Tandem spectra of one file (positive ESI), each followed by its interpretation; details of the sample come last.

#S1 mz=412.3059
strong (>30%): 70.0655 [C4H8N+] 84.0446 [C4H6NO+] 130.0501 [C5H8NO3+] 148.0606 [C5H10NO4+]
medium (5-30%): 95.0857 [C7H11+] 102.0551 [C4H8NO2+] 135.1174 [C10H15+] 343.2213 345.2377 393.3477
Which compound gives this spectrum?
Tentatively the lipid FA 18:1 amide of glutamic acid (C23H41NO5, [M+H]+). Retention time: 7.2 min.

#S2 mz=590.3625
strong (>30%): 116.0707 [C5H10NO2+]
medium (5-30%): 70.0654 [C4H8N+] 76.0219 [C2H6NS+] 301.1541 [C17H21N2O3+]
weak (<5%): 81.0703 [C6H9+] 95.0859 180.1020 202.0533 [C8H12NO3S+] 219.0806 300.1013
What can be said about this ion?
Ion formula probably C32H52N3O5S+. Retention time: 7.0 min.

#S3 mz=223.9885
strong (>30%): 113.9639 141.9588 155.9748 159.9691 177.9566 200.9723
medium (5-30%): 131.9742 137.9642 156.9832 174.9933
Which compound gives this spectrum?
Likely inorganic or metal-containing ion. Retention time: 7.1 min.

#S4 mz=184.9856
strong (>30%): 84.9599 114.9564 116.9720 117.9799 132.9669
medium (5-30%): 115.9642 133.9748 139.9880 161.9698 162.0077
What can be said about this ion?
Likely inorganic or metal-containing ion. Retention time: 7.2 min.

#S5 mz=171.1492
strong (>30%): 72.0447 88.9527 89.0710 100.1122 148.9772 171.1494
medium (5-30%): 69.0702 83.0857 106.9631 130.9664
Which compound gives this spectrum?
Likely formula C9H18N2O ([M+H]+, ion C9H19N2O+). Retention time: 7.0 min.

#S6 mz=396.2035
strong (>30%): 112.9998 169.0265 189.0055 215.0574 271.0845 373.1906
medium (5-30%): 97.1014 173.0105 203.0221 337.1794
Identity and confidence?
Small ions: 97.1014 C7H13+. No confident formula. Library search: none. Retention time: 7.1 min.

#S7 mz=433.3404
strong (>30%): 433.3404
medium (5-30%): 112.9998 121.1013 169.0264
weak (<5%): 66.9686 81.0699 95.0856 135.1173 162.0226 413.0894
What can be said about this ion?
Ion formula probably C26H45N2O3+. A better scan would help confirm this. Retention time: 7.2 min.

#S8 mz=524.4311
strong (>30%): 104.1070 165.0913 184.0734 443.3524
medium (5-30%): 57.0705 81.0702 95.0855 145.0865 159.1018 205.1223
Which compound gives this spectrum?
Small ions: 159.1018 C8H15O3+, 145.0865 C7H13O3+, 104.1070 C5H14NO+, 95.0855 C7H11+, 81.0702 C6H9+, 57.0705 C4H9+. Possible markers: 104.1070 (choline). No confident formula. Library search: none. Retention time: 7.1 min.

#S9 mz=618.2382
strong (>30%): 148.0043 [C2H7NNaO3S+]
medium (5-30%): 140.0682 [C5H11NNaO2+] 257.2654 345.2383 346.2421 395.2554 484.2482 502.2588 520.2701 [C26H43NNaO6S+ (loss of H2O4S)] 613.1606
Annotation?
[M+Na]+ of C26H45NO10S2; a weak lead is 3-Sulfocholyltaurine, CC(CCC(=O)NCCS(=O)(=O)O)C1CCC2C3C(O)CC4CC(OS(=O)(=O)O)CCC4(C)C3CC(O)C12C or something close to it. Retention time: 7.0 min.
Structure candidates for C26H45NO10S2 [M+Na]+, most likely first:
- 3-Sulfocholyltaurine, CC(CCC(=O)NCCS(=O)(=O)O)C1CCC2C3C(O)CC4CC(OS(=O)(=O)O)CCC4(C)C3CC(O)C12C: 0.13
- CC(CCC(=O)NCCS(=O)(=O)O)C1CCC2C3C(OS(=O)(=O)O)CC4CC(O)CCC4(C)C3CC(O)C12C: 0.09
- CC(CCC(=O)NCCS(=O)(=O)O)C1CCC2C3C(OS(=O)(=O)O)C(O)C4CC(O)CCC4(C)C3CCC12C: 0.07
- not listed: 0.71

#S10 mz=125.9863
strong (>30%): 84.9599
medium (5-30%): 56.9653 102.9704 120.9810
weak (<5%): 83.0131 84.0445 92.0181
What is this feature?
Likely calcium adduct ion: CaC3H4NO2+. Retention time: 7.1 min.

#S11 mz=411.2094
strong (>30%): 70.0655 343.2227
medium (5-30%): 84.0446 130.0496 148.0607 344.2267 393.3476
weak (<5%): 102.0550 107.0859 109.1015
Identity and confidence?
Small ions: 130.0496 C5H8NO3+, 84.0446 C4H6NO+, 70.0655 C4H8N+. Possible markers: 70.0655 (proline immonium). Candidate ion formulas, none certain: C18H32N2NaO7+ (score 0.13, explains 79%). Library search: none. Retention time: 7.2 min.

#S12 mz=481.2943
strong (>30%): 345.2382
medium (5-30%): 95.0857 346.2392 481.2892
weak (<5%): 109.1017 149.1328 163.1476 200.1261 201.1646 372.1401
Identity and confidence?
Small ions: 95.0857 C7H11+. Candidate ion formulas, none certain: C22H45N2O7S+ (score 0.11, explains 82%). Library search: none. Retention time: 7.0 min.

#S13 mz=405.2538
strong (>30%): 203.1182 [C12H15N2O+] 349.1914 [C22H25N2O2+ (loss of C4H8)] 389.2234 [C25H29N2O2+ (loss of CH4)] 405.2539 [C26H33N2O2+ (precursor)]
medium (5-30%): 123.0443 [C7H7O2+] 163.0755 [C10H11O2+] 332.1641 [C22H22NO2+ (loss of C4H11N)] 350.1971 355.2169 [C25H27N2+ (loss of CH6O2)] 390.2266
What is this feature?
Ion formula probably C26H33N2O2+. Retention time: 7.1 min.

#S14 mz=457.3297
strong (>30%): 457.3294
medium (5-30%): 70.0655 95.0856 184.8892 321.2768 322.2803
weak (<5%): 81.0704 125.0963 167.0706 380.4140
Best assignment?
Small ions: 125.0963 C8H13O+, 95.0856 C7H11+, 81.0704 C6H9+, 70.0655 C4H8N+. Possible markers: 70.0655 (proline immonium). No confident formula. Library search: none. Retention time: 7.2 min.

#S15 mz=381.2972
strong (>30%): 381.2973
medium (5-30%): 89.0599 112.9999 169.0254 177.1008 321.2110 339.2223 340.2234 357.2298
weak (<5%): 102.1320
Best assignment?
Small ions: 89.0599 C4H9O2+. Possible markers: 89.0599 (polyethylene glycol unit). No confident formula. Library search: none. Retention time: 7.2 min.
